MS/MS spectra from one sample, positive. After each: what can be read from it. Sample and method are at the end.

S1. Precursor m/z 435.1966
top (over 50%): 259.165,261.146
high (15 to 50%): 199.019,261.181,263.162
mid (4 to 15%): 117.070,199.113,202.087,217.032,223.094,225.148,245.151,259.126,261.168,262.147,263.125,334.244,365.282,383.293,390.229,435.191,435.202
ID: Neutral losses: C6H8O6 to 259.165. Fragments with one fitting formula: 117.070 C9H9+. Observed at 6.6 min. Collision energy 15.

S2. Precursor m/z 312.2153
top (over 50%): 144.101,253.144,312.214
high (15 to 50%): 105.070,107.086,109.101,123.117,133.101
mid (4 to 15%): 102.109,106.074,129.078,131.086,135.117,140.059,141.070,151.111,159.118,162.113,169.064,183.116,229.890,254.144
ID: Tentative composition C17H30NO4+. Observed at 6.6 min. Collision energy 15.
Peaks: 105.070 C8H9+; 107.086 C8H11+; 109.101 C8H13+; 123.117 C9H15+ (loss of C8H15NO4); 131.086 C10H11+ (loss of C7H19NO4); 133.101 C10H13+ (loss of C7H17NO4); 135.117 C10H15+ (loss of C7H15NO4); 141.070 C11H9+ (loss of C6H21NO4); 144.101 C7H14NO2+ (loss of C10H16O2); 151.111 C10H15O+ (loss of C7H15NO3); 159.118 C12H15+ (loss of C5H15NO4); 162.113 C7H16NO3+ (loss of C10H14O); 169.064 C12H9O+ (loss of C5H21NO3); 183.116 C14H15+ (loss of C3H15NO4); 253.144 C14H21O4+ (loss of C3H9N); 312.214 C17H30NO4+ precursor

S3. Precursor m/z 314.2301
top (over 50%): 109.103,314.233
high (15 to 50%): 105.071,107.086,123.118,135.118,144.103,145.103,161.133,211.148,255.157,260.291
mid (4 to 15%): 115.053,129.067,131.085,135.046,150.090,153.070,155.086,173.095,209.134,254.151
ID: Ion formula C17H32NO4+; adduct and structure open. Class: Fatty Acyls. This scan alone may not settle the call. Observed at 6.6 min. Collision energy 15.
Peaks: 105.071 C8H9+; 107.086 C8H11+; 109.103 C8H13+; 115.053 C9H7+ (loss of C8H25NO4); 123.118 C9H15+ (loss of C8H17NO4); 131.085 C10H11+ (loss of C7H21NO4); 135.118 C10H15+ (loss of C7H17NO4); 144.103 C7H14NO2+ (loss of C10H18O2); 145.103 C11H13+ (loss of C6H19NO4); 153.070 C12H9+ (loss of C5H23NO4); 155.086 C12H11+ (loss of C5H21NO4); 161.133 C12H17+ (loss of C5H15NO4); 211.148 C16H19+ (loss of CH13NO4); 314.233 C17H32NO4+ precursor

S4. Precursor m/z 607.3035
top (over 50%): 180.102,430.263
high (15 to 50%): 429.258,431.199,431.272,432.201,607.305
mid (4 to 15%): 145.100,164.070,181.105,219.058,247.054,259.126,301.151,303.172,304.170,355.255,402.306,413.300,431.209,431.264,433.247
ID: Ion formula C30H48NaO11+; adduct and structure open. This scan alone may not settle the call. Some main peaks are unassigned, so the spectrum may be mixed. Observed at 6.6 min. Collision energy 15.

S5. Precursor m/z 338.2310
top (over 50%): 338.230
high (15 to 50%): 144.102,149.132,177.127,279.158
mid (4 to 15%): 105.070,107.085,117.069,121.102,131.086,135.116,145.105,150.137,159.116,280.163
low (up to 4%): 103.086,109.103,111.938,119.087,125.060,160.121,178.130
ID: Likely the lipid CAR 12:3 (C19H31NO4, [M+H]+). Observed at 6.7 min. Collision energy 15.
Peaks: 105.070 C8H9+; 107.085 C8H11+; 117.069 C9H9+; 121.102 C9H13+; 125.060 C7H9O2+; 131.086 C10H11+; 135.116 C10H15+; 144.102 C7H14NO2+ (loss of C12H18O2); 149.132 C11H17+ (loss of C8H15NO4); 159.116 C12H15+ (loss of C7H17NO4); 177.127 C12H17O+ (loss of C7H15NO3); 279.158 C16H23O4+ (loss of C3H9N); 338.230 C19H32NO4+ precursor

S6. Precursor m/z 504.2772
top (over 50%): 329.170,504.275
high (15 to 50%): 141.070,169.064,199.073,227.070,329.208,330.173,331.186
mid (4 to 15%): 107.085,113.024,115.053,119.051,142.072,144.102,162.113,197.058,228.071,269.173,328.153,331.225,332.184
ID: Fragments with one fitting formula: 141.070 C11H9+, 113.024 C5H5O3+. Observed at 6.7 min. Collision energy 15.

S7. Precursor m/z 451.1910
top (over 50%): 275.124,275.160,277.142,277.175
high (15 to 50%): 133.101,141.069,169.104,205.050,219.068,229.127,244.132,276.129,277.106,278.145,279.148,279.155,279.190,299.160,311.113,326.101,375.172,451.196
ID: Neutral losses: C6H8O6 to 275.160. Fragments with one fitting formula: 133.101 C10H13+. Observed at 6.7 min. Collision energy 15.

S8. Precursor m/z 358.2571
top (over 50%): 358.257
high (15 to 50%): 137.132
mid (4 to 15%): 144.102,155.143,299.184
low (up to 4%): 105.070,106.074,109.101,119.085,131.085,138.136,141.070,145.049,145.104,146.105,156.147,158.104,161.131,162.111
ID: Ion C19H36NO5+, likely [M+H]+ of C19H35NO5; structure open. Observed at 6.8 min. Collision energy 15.
Peaks: 105.070 C8H9+; 109.101 C8H13+; 119.085 C9H11+; 137.132 C10H17+; 144.102 C7H14NO2+; 145.049 C6H9O4+; 155.143 C10H19O+; 161.131 C12H17+ (loss of C7H19NO5); 162.111 C7H16NO3+ (loss of C12H20O2); 299.184 C16H27O5+ (loss of C3H9N); 358.257 C19H36NO5+ precursor

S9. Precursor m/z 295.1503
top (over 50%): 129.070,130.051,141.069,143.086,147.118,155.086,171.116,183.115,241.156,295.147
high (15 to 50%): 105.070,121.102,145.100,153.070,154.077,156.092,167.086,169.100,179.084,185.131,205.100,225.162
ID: Fragments with one fitting formula: 155.086 C12H11+, 147.118 C11H15+, 143.086 C11H11+, 129.070 C10H9+, 121.102 C9H13+, 105.070 C8H9+. Observed at 6.8 min. Collision energy 15.

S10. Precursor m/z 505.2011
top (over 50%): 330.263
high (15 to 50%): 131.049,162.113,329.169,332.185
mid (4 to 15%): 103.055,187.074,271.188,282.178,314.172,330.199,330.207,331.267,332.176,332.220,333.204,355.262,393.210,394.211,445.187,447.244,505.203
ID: Ion formula C24H34NaO10+; adduct and structure open. This scan alone may not settle the call. Some main peaks are unassigned, so the spectrum may be mixed. Observed at 6.8 min. Collision energy 15.

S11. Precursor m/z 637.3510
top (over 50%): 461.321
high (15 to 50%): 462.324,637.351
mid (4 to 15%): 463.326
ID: Tentative composition C32H54NaO11+. This scan alone may not settle the call. Observed at 6.8 min. Collision energy 15.
Peaks: 461.321 C26H46NaO5+ (loss of C6H8O6); 637.351 C32H54NaO11+ precursor

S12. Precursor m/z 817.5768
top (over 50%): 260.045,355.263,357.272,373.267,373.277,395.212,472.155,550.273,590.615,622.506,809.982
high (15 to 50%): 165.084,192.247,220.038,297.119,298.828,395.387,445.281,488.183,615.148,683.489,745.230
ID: Tentative composition C48H81O10+. This scan alone may not settle the call. Some main peaks are unassigned, so the spectrum may be mixed. Observed at 6.8 min. Collision energy 15.

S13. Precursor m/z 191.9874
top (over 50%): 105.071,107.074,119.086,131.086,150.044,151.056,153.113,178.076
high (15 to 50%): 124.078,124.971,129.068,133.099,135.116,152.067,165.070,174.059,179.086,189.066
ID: Unknown. Observed at 6.9 min. Collision energy 15.

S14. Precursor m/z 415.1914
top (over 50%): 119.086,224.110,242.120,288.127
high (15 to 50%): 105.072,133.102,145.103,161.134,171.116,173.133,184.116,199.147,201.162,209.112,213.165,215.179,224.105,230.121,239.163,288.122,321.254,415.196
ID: Fragments with one fitting formula: 173.133 C13H17+, 161.134 C12H17+, 133.102 C10H13+, 119.086 C9H11+. Observed at 7.0 min. Collision energy 15.

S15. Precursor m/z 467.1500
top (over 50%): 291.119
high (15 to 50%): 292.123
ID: Tentative composition C20H28NaO11+. Observed at 7.0 min. Collision energy 15.
Peaks: 291.119 C14H20NaO5+ (loss of C6H8O6)

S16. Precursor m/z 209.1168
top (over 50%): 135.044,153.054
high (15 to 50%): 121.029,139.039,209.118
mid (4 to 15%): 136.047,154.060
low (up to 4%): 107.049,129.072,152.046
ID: Ion C12H17O3+, likely [M+H]+ of C12H16O3; structure open. Observed at 7.0 min. Collision energy 15.
Peaks: 121.029 C7H5O2+ (loss of C5H12O); 135.044 C8H7O2+ (loss of C4H10O); 139.039 C7H7O3+ (loss of C5H10); 153.054 C8H9O3+ (loss of C4H8); 209.118 C12H17O3+ precursor

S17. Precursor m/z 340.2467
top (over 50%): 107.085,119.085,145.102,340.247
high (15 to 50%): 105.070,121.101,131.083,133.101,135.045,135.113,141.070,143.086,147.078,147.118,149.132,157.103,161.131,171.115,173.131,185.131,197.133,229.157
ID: Tentative composition C19H34NO4+. This scan alone may not settle the call. Observed at 7.0 min. Collision energy 15.
Peaks: 105.070 C8H9+; 107.085 C8H11+; 119.085 C9H11+; 121.101 C9H13+; 133.101 C10H13+; 135.045 C8H7O2+; 141.070 C11H9+ (loss of C8H25NO4); 143.086 C11H11+ (loss of C8H23NO4); 145.102 C11H13+ (loss of C8H21NO4); 147.118 C11H15+ (loss of C8H19NO4); 149.132 C11H17+ (loss of C8H17NO4); 229.157 C16H21O+ (loss of C3H13NO3); 340.247 C19H34NO4+ precursor

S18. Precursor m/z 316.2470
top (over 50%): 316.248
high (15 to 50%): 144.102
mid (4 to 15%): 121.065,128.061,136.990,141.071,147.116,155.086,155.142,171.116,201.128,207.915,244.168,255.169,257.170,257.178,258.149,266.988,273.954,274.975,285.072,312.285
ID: Tentative composition C17H34NO4+. This scan alone may not settle the call. Observed at 7.0 min. Collision energy 15.

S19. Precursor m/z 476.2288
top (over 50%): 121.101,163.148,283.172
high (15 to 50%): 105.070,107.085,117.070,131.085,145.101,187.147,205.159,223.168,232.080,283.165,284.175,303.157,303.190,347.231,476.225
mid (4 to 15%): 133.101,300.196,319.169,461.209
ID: Neutral losses: C6H8O6 to 300.196. Fragments with one fitting formula: 145.101 C11H13+, 133.101 C10H13+, 131.085 C10H11+, 121.101 C9H13+, 117.070 C9H9+, 107.085 C8H11+. Observed at 7.0 min. Collision energy 15.

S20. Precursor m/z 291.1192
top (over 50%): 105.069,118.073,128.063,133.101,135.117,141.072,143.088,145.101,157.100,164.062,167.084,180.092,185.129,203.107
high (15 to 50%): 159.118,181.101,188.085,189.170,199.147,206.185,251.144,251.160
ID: Tentative composition C14H20NaO5+. Possibly formed in the source. Observed at 7.1 min. Collision energy 15.
Peaks: 133.101 C10H13+ (loss of C4H7NaO5); 135.117 C10H15+ (loss of C4H5NaO5); 145.101 C11H13+ (loss of C3H7NaO5); 159.118 C12H15+ (loss of C2H5NaO5); 203.107 C13H15O2+ (loss of CH5NaO3)

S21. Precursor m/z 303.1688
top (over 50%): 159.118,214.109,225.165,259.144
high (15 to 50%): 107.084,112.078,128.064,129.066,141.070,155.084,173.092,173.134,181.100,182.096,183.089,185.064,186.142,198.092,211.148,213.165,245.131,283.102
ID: [M+H]+ of C17H22N2O3; a weak lead is CCC1=C(C)C(=O)NC1=Cc1[nH]c(C)c(CCC(=O)O)c1C or something close to it. Class: Tetrapyrroles and derivatives. This scan alone may not settle the call. Observed at 7.1 min. Collision energy 15.
Chance of each structure for C17H22N2O3 [M+H]+: CCC1=C(C)C(=O)NC1=Cc1[nH]c(C)c(CCC(=O)O)c1C, p=0.18; CCC1=C(CC)C(=Cc2[nH]cc(CCC(=O)O)c2C)NC1=O, p=0.04; CCC1=C(C)C(=O)NC1=Cc1cc(C)c(CCCC(=O)O)[nH]1, p=0.03; not listed, p=0.75
Peaks: 129.066 C5H9N2O2+ (loss of C12H14O); 141.070 C11H9+ (loss of C6H14N2O3); 155.084 C12H11+ (loss of C5H12N2O3); 159.118 C12H15+ (loss of C5H8N2O3); 173.092 C7H13N2O3+ (loss of C10H10); 173.134 C13H17+ (loss of C4H6N2O3); 182.096 C13H12N+ (loss of C4H11NO3); 198.092 C13H12NO+ (loss of C4H11NO2); 211.148 C16H19+ (loss of CH4N2O3); 213.165 C16H21+ (loss of CH2N2O3); 259.144 C15H19N2O2+ (loss of C2H4O)

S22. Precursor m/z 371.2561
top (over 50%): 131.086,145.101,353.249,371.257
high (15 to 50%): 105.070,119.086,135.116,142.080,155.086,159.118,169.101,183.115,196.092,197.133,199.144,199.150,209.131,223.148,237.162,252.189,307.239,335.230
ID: Tentative composition C24H35O3+. Observed at 7.1 min. Collision energy 15.
Peaks: 105.070 C8H9+; 119.086 C9H11+; 131.086 C10H11+; 135.116 C10H15+; 145.101 C11H13+; 155.086 C12H11+; 159.118 C12H15+; 169.101 C13H13+; 197.133 C15H17+ (loss of C9H18O3); 209.131 C16H17+ (loss of C8H18O3); 223.148 C17H19+ (loss of C7H16O3); 237.162 C18H21+ (loss of C6H14O3); 353.249 C24H33O2+ (loss of H2O); 371.257 C24H35O3+ precursor

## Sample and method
Instrument: Waters SYNAPT G2-S
